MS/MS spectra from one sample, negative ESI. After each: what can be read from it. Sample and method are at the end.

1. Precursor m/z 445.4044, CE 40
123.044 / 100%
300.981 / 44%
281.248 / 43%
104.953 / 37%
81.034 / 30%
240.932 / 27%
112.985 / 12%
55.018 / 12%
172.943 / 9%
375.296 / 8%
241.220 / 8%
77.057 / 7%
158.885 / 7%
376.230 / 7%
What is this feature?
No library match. Formula: undetermined. The spectrum may be mixed. It comes off at 580 s.

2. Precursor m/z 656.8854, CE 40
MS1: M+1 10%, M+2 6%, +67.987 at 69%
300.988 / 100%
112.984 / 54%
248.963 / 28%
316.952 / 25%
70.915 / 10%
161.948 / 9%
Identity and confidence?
Likely inorganic or metal-containing ion. Estimated probability 0.80. It comes off at 580 s.

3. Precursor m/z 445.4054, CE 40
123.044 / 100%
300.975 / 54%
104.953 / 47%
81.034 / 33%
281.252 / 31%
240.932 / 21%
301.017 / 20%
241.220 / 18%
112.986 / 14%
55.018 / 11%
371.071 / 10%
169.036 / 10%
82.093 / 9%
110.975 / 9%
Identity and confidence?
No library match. Formula: undetermined. The spectrum may be mixed. It comes off at 580 s.

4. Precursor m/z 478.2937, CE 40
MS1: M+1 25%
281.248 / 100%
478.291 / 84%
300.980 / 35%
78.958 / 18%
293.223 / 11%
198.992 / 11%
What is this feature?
The ion is C23H45NO7P-. It comes off at 581 s.

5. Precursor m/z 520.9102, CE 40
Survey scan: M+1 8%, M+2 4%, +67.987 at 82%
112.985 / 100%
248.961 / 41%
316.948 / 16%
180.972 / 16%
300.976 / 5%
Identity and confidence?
Likely inorganic or metal-containing ion. Estimated probability 0.80. It comes off at 581 s.

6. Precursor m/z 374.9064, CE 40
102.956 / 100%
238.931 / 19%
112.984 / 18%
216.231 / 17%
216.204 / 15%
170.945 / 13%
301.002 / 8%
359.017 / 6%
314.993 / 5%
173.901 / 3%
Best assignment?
Probably not a sample metabolite as such: salt cluster ion, C5H5O10ClNa5-. A better scan would help confirm this. Estimated probability 0.95. The spectrum may be mixed. It comes off at 581 s.

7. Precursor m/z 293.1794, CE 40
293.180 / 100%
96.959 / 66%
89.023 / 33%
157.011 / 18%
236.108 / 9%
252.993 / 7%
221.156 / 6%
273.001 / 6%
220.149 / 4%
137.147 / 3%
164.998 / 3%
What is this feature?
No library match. Candidate ion formulas, none certain: C14H29O4S- 0.77. If right, neutral C14H30O4S, [M-H]-. Assuming C14H29O4S-: main product ions: 221.156 C11H25O2S-, 96.959 HO4S-, 89.023 C3H5O3-. The spectrum may be mixed. It comes off at 581 s.

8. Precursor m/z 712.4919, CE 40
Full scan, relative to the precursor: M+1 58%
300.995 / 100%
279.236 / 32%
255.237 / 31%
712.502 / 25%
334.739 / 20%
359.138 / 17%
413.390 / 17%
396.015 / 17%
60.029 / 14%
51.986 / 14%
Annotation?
Best ion formula, uncertain: C39H71NO8P-. A better scan would help confirm this. It comes off at 581 s.

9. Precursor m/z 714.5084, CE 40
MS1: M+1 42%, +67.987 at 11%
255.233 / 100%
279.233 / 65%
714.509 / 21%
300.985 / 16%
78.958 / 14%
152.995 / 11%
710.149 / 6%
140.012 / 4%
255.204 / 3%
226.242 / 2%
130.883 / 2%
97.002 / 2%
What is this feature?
The ion is C39H73NO8P-. A better scan would help confirm this. It comes off at 581 s.

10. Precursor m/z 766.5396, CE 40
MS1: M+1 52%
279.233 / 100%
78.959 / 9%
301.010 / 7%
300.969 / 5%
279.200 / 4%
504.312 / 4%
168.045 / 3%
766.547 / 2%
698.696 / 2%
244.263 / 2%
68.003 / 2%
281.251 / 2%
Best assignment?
The ion is C43H77NO8P-. A better scan would help confirm this. It comes off at 581 s.

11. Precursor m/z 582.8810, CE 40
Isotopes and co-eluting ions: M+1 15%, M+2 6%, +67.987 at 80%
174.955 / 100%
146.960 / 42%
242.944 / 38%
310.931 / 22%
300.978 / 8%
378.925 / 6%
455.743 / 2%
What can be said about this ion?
Likely inorganic or metal-containing ion. Estimated probability 0.80. It comes off at 582 s.

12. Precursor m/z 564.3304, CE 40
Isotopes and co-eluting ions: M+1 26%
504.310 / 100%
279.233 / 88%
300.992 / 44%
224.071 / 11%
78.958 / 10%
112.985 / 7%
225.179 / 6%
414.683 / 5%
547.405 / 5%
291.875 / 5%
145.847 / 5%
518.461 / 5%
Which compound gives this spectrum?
The ion is C27H51NO9P-. A better scan would help confirm this. It comes off at 582 s.

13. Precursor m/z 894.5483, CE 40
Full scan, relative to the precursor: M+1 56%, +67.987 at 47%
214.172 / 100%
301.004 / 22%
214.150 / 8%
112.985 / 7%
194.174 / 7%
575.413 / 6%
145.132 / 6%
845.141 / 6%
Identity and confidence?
Best ion formula, uncertain: C46H82NNaO12P-. This ion alone may not settle the call. Estimated probability 0.61. It comes off at 582 s.
Assigned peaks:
575.413: C31H59O9-
112.985: C2H2NaO4-

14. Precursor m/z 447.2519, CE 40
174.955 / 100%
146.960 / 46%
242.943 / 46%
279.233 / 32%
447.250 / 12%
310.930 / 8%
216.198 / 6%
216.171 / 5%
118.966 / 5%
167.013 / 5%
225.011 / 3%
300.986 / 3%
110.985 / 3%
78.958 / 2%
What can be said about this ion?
Ion C22H40O7P-, likely [M-H]- of C22H41O7P; structure open. Some main peaks are unassigned, so the spectrum may be mixed. The spectrum may be mixed. It comes off at 582 s.

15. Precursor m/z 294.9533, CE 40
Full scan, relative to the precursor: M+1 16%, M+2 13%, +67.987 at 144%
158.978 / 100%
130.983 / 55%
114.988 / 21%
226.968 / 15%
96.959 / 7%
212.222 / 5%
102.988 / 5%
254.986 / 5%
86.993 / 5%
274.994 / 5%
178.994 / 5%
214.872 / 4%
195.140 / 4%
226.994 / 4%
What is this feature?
Likely inorganic or metal-containing ion. Estimated probability 0.80. It comes off at 582 s.

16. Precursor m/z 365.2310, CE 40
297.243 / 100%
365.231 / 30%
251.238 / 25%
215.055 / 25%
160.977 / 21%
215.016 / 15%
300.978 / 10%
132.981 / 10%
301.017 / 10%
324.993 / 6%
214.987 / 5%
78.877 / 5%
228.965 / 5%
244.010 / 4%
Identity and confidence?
Best ion formula, uncertain: C19H34NaO5-. This ion alone may not settle the call. The spectrum may be mixed. It comes off at 582 s.

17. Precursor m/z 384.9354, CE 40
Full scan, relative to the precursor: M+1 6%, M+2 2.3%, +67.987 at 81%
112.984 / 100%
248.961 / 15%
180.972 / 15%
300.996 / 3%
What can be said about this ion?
Probably not a sample metabolite as such: salt cluster ion, C6O6F9Na2-. Estimated probability 0.96. It comes off at 582 s.

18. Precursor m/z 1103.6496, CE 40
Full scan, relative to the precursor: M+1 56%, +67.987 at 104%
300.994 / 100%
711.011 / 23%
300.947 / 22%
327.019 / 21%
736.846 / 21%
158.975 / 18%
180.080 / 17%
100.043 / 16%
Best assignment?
Best ion formula, uncertain: C60H95O18-. A better scan would help confirm this. Some main peaks are unassigned, so the spectrum may be mixed. It comes off at 583 s.

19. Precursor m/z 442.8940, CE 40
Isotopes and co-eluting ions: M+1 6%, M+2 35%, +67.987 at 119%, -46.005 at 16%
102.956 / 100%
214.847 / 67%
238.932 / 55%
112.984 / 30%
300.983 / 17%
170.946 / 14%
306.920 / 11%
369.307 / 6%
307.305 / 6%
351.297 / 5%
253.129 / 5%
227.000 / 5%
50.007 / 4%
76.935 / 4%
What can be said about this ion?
Likely inorganic or metal-containing ion. Estimated probability 0.80. It comes off at 583 s.

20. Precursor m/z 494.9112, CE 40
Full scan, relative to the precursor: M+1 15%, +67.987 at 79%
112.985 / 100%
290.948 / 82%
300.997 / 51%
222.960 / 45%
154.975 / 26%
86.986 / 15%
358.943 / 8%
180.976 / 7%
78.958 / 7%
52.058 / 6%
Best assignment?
Likely inorganic or metal-containing ion. Estimated probability 0.80. It comes off at 584 s.

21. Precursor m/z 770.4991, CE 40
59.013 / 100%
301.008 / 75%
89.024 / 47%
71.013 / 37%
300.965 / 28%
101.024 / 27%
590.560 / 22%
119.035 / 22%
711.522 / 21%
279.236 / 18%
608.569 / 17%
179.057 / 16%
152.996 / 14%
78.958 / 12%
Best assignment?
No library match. Formula: undetermined. The spectrum may be mixed. It comes off at 585 s.

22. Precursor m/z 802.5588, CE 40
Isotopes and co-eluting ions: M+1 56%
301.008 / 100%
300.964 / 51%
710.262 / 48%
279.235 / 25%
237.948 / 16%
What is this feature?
Best ion formula, uncertain: C43H81NO10P-. It comes off at 585 s.

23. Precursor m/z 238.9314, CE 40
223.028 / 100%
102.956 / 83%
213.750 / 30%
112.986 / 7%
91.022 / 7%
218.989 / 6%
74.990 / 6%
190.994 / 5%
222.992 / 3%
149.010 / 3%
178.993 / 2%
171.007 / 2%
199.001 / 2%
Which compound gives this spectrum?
Probably not a sample metabolite as such: salt cluster ion, C3H3O6ClNa3-. Estimated probability 0.93. The spectrum may be mixed. It comes off at 585 s.

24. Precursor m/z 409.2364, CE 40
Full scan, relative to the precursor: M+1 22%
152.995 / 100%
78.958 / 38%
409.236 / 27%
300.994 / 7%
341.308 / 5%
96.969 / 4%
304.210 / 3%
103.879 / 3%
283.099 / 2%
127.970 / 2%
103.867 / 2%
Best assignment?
Probably LPA 16:0, C19H39O7P, as [M-H]-. Estimated probability 0.83. It comes off at 585 s.
Assigned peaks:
409.236: C19H38O7P- precursor
152.995: C3H6O5P-
78.958: O3P-

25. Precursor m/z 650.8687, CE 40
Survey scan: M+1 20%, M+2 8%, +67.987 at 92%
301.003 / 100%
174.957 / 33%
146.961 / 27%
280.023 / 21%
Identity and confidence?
Likely inorganic or metal-containing ion. A better scan would help confirm this. Estimated probability 0.78. It comes off at 586 s.

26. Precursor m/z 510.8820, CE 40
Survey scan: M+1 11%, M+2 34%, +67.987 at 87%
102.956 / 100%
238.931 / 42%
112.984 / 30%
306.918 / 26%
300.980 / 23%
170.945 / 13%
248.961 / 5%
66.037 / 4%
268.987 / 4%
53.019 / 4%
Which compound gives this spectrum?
Likely inorganic or metal-containing ion. Estimated probability 0.80. It comes off at 586 s.

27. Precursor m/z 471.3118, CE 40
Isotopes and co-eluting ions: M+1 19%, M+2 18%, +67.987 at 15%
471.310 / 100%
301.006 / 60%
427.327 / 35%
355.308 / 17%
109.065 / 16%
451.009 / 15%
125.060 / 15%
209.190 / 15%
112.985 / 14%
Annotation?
The ion is C29H43O5-. A better scan would help confirm this. It comes off at 586 s.

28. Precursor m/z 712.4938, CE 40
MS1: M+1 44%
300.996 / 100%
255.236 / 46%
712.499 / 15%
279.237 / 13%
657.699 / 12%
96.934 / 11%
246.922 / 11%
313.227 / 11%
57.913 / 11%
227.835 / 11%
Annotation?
The ion is C39H71NO8P-. A better scan would help confirm this. It comes off at 586 s.

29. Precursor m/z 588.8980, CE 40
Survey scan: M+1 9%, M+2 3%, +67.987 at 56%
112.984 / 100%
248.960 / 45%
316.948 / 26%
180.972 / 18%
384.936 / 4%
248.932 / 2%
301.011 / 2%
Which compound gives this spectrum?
Likely inorganic or metal-containing ion. Estimated probability 0.80. It comes off at 586 s.

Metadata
Source: Triticum aestivum
Mass spectrometer: Thermo Q Exactive HF-X Orbitrap
Sample metadata: method: negative polarity, C18; strain: Zhengmai 7698; extract: 80% methanol; material: grain; chromatography: Reversed phase; Thermo Hypersil GOLD C18 (100 x 2.1mm, 1.9um); sample source: wheat grains
Data set: Comparative untargeted metabolomics analysis the wheat grains in cultivars zhengmai 7698 and zhoumai 22
